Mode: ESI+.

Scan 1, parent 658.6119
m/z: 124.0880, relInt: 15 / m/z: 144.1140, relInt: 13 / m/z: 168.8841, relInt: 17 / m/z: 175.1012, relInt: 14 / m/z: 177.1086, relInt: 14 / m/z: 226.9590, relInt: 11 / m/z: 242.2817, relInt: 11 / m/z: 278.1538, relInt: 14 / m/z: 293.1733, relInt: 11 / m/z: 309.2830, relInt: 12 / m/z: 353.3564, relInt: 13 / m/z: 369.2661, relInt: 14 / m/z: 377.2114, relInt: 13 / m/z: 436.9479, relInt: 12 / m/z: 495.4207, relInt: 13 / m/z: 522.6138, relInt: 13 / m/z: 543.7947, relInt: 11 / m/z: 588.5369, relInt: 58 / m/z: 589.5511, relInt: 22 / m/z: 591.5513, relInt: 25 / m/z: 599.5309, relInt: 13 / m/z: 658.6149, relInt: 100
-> Best ion formula, uncertain: C41H81NNaO3+. This ion alone may not settle the call. Eluted at 728 s.

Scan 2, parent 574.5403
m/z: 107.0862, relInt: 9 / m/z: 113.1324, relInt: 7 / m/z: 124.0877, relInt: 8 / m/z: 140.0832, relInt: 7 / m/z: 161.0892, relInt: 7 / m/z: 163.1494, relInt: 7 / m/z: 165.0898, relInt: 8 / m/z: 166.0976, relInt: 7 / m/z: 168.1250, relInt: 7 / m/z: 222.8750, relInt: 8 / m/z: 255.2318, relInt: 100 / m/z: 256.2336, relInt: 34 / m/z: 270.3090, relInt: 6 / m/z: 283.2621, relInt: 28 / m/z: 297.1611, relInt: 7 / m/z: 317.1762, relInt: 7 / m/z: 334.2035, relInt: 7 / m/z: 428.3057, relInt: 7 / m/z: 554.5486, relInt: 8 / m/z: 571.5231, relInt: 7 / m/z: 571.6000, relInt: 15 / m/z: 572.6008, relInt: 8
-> [M+NH4]+ of C34H68O5; probably 2-[2-(2-tetradecoxyethoxy)ethoxy]ethyl tetradecanoate, CCCCCCCCCCCCCCOCCOCCOCCOC(=O)CCCCCCCCCCCCC or a near isomer. Confidence 0.71. Eluted at 732 s.
Structure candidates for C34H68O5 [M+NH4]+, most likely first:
- 2-[2-(2-tetradecoxyethoxy)ethoxy]ethyl tetradecanoate, CCCCCCCCCCCCCCOCCOCCOCCOC(=O)CCCCCCCCCCCCC: 0.71
- none of these: 0.29
Assigned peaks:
- 107.0862 C8H11+
- 113.1324 C8H17+
- 165.0898 C10H13O2+
- 255.2318 C16H31O2+
- 283.2621 C18H35O2+

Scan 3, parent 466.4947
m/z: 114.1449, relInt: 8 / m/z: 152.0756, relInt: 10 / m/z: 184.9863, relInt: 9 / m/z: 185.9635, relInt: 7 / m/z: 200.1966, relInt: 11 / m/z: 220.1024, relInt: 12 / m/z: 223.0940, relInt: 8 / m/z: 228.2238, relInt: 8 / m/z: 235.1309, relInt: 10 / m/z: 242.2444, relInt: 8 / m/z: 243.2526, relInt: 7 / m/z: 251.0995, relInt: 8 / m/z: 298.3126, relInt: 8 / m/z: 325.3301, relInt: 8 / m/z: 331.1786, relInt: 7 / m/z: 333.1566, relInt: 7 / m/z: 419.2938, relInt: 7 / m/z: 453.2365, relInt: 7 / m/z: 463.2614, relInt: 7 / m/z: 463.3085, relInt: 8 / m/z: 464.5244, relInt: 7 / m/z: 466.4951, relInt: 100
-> Best ion formula, uncertain: C31H64NO+. A better scan would help confirm this. Eluted at 744 s.

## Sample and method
Species named by the depositors: Pseudomonas aeruginosa group
Acquired on: maXis
Material: sputum culture in artificial CF medium
Setting: pH 8
Health: cystic fibrosis
Dataset: WinCF pH Experiments
Tags: cystic fibrosis
Repository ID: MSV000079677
